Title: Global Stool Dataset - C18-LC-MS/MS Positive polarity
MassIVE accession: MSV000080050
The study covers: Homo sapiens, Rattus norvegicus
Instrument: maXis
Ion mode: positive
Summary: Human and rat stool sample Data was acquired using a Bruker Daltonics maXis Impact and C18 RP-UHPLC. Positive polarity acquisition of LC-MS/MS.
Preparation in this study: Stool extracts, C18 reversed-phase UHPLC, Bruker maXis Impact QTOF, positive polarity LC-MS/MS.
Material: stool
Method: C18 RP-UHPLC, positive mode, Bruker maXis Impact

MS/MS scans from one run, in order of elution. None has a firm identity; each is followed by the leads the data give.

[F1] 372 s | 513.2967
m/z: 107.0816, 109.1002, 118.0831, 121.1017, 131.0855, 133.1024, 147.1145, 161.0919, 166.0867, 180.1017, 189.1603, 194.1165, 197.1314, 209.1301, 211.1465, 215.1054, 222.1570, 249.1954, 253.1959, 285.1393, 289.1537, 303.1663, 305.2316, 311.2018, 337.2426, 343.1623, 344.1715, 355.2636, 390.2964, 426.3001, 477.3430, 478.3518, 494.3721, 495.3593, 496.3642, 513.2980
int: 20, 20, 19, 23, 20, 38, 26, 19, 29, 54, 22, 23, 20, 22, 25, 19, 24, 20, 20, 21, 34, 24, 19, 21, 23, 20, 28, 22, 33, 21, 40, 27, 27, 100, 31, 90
Tentative composition C29H46KO5+. Another ion of the same compound would help confirm this.

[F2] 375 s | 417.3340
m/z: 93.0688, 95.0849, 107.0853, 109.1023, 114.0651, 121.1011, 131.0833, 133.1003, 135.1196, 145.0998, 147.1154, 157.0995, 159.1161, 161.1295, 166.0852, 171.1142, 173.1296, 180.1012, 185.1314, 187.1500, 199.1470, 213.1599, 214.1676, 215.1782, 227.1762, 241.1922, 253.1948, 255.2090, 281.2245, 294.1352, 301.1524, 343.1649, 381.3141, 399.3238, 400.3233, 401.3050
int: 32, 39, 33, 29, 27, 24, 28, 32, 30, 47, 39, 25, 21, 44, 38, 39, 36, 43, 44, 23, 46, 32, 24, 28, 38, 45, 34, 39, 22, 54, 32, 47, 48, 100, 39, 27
The ion is C27H45O3+. Much of the strong signal is not assigned to this ion.

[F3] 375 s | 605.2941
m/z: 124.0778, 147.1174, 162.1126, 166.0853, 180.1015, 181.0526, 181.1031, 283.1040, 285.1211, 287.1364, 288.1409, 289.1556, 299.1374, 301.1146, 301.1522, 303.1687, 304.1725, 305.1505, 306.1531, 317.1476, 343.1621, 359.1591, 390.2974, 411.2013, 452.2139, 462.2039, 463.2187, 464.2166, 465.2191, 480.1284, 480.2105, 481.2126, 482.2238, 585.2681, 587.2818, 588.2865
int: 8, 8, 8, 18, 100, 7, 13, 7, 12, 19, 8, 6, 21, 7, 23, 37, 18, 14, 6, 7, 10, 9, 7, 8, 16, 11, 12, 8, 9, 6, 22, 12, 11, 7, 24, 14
Tentative composition C33H41N4O7+. Class: Tetrapyrroles and derivatives.
Peaks: 162.1126 = C7H16NO3+; 166.0853 = C9H12NO2+; 180.1015 = C10H14NO2+; 285.1211 = C16H17N2O3+; 287.1364 = C16H19N2O3+; 299.1374 = C17H19N2O3+; 301.1522 = C17H21N2O3+; 303.1687 = C17H23N2O3+; 317.1476 = C17H21N2O4+; 343.1621 = C19H23N2O4+; 359.1591 = C19H23N2O5+; 411.2013 = C22H27N4O4+ loss of C11H14O3; 452.2139 = C25H30N3O5+ loss of C8H11NO2; 462.2039 = C31H28NO3+ loss of C2H13N3O4; 464.2166 = C26H30N3O5+ loss of C7H11NO2; 480.2105 = C26H30N3O6+ loss of C7H11NO; 481.2126 = C30H29N2O4+ loss of C3H12N2O3; 482.2238 = C26H32N3O6+ loss of C7H9NO; 587.2818 = C33H39N4O6+ loss of H2O

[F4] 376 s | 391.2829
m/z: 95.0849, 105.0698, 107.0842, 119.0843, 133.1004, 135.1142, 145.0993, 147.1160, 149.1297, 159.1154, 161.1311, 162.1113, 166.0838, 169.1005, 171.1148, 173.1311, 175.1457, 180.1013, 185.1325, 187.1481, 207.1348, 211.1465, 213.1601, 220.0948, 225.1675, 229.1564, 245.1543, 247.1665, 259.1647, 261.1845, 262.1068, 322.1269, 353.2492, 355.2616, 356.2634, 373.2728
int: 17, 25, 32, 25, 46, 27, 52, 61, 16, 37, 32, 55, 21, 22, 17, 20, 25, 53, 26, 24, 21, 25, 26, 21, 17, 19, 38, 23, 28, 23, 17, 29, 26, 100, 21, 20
[M+H-H2O]+ of C24H40O5; probably cholic acid, CC(CCC(=O)O)C1CCC2C3C(O)CC4CC(O)CCC4(C)C3CC(O)C12C or a near isomer.

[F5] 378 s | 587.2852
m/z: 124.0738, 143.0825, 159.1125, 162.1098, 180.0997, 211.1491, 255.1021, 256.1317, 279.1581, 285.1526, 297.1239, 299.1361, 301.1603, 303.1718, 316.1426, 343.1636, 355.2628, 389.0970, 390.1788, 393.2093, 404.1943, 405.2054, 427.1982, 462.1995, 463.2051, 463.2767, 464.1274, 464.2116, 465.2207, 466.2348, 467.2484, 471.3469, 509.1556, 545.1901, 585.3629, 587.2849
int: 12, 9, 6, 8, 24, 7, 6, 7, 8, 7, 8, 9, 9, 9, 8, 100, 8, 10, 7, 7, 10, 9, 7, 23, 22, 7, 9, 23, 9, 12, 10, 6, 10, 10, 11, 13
Tentative composition C33H39N4O6+.
Peaks: 124.0738 = C5H8N4+•; 159.1125 = C7H15N2O2+; 180.0997 = C8H12N4O+•; 255.1021 = C16H15O3+; 256.1317 = C16H18NO2+; 297.1239 = C17H17N2O3+; 299.1361 = C17H19N2O3+; 316.1426 = C20H18N3O+; 343.1636 = C19H23N2O4+; 390.1788 = C23H24N3O3+ loss of C10H15NO3; 393.2093 = C19H29N4O5+ loss of C14H10O; 404.1943 = C24H26N3O3+ loss of C9H13NO3; 462.1995 = C26H28N3O5+ loss of C7H11NO; 466.2348 = C31H32NO3+ loss of C2H7N3O3; 587.2849 = C33H39N4O6+ precursor

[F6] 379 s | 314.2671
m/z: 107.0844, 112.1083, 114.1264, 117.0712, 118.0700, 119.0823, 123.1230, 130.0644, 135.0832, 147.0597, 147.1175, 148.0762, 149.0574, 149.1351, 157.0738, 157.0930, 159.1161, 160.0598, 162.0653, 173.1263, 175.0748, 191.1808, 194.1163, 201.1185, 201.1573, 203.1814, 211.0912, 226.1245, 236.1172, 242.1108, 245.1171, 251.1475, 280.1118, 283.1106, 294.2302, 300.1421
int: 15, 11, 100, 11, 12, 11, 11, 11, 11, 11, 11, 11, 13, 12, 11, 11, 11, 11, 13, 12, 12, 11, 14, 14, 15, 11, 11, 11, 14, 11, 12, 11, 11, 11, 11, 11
Tentative composition C18H36NO3+. This scan alone may not settle the call. Much of the strong signal is not assigned to this ion.

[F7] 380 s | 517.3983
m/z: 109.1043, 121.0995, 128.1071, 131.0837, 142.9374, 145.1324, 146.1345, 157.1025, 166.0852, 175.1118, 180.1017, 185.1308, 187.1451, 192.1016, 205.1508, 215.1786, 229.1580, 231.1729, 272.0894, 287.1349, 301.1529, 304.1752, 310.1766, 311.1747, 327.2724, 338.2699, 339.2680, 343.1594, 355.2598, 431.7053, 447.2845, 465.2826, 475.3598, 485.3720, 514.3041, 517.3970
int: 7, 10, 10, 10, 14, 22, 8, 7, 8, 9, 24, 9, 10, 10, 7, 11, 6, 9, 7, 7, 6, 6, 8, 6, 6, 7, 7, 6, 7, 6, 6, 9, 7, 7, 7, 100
The ion is C31H53N2O4+. This scan alone may not settle the call.

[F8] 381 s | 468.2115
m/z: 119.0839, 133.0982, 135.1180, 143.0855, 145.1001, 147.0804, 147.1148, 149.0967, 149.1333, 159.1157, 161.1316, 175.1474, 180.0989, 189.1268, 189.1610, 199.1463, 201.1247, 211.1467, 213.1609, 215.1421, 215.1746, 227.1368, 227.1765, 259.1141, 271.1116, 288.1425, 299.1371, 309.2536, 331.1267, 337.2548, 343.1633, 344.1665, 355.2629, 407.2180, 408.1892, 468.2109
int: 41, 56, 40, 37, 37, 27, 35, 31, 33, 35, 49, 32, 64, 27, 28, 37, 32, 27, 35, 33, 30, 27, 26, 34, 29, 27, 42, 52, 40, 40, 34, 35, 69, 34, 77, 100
Tentative composition C25H30N3O6+. This scan alone may not settle the call.
Peaks: 143.0855 = C11H11+; 145.1001 = C11H13+; 147.0804 = C10H11O+; 159.1157 = C12H15+; 161.1316 = C12H17+; 175.1474 = C13H19+; 189.1268 = C13H17O+; 199.1463 = C15H19+; 201.1247 = C12H15N3+•; 211.1467 = C16H19+; 215.1421 = C15H19O+; 215.1746 = C11H23N2O2+; 227.1368 = C11H19N2O3+; 259.1141 = C10H17N3O5+•; 271.1116 = C20H15O+ loss of C5H15N3O5; 288.1425 = C13H22NO6+ loss of C12H8N2; 299.1371 = C17H19N2O3+ loss of C8H11NO3; 331.1267 = C17H19N2O5+ loss of C8H11NO; 343.1633 = C19H23N2O4+ loss of C6H7NO2; 407.2180 = C24H29N3O3+•; 408.1892 = C23H26N3O4+ loss of C2H4O2; 468.2109 = C25H30N3O6+ precursor
